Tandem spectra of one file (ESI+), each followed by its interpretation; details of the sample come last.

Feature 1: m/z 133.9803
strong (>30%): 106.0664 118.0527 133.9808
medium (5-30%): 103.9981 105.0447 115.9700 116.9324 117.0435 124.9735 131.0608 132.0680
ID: Neutral losses: H2O to 115.9700. Elutes at 55 s.

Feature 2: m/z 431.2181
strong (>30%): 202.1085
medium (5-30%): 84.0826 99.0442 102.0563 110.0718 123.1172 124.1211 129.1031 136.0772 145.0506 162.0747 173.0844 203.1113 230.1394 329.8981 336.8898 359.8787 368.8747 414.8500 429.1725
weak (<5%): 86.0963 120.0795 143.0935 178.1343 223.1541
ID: Small ions: 129.1031 C6H13N2O+, 123.1172 C9H15+, 102.0563 C4H8NO2+. Elutes at 200 s.

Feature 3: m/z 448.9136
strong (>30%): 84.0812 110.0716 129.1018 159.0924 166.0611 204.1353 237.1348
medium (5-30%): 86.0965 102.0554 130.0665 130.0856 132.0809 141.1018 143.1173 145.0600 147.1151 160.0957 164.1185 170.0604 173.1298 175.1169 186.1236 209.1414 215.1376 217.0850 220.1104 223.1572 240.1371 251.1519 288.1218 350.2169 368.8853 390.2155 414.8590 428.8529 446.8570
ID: Small ions: 164.1185 C9H14N3+, 159.0924 C10H11N2+, 132.0809 C9H10N+, 130.0665 C9H8N+, 102.0554 C4H8NO2+, 86.0965 C5H12N+, 84.0812 C5H10N+. Possible markers: 159.0924 (tryptophan immonium), 130.0665 (indole methylene), 86.0965 (leucine or isoleucine immonium). Elutes at 206 s.

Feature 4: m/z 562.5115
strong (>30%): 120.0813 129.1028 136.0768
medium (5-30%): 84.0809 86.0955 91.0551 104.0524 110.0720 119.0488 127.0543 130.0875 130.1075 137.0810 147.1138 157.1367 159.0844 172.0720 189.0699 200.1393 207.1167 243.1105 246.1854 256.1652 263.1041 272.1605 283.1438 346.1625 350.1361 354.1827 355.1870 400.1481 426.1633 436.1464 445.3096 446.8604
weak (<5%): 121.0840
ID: Small ions: 136.0768 C8H10NO+, 130.0875 C6H12NO2+, 127.0543 C10H7+, 120.0813 C8H10N+, 91.0551 C7H7+, 84.0809 C5H10N+. Possible markers: 136.0768 (tyrosine immonium), 120.0813 (phenylalanine immonium), 84.0809 (lysine or pipecolate immonium). Elutes at 227 s.

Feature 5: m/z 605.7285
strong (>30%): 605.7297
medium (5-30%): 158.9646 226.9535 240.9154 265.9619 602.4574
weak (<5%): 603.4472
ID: Likely inorganic or metal-containing ion. Elutes at 560 s.

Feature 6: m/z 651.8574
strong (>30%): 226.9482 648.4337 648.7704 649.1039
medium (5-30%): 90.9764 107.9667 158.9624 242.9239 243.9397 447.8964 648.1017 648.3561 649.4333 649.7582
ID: Likely inorganic or metal-containing ion. Elutes at 658 s.

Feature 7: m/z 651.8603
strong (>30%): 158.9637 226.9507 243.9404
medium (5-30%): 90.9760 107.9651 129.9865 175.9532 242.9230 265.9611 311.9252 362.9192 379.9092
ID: Likely inorganic or metal-containing ion. Elutes at 712 s.

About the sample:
Organism: Mus musculus
Instrument: impact
Preparation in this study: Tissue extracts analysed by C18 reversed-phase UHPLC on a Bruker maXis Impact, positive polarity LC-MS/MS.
Run details: material: uterus; method: C18 RP-UHPLC positive maXis Impact; treatment: Trichomonas colonization
Repository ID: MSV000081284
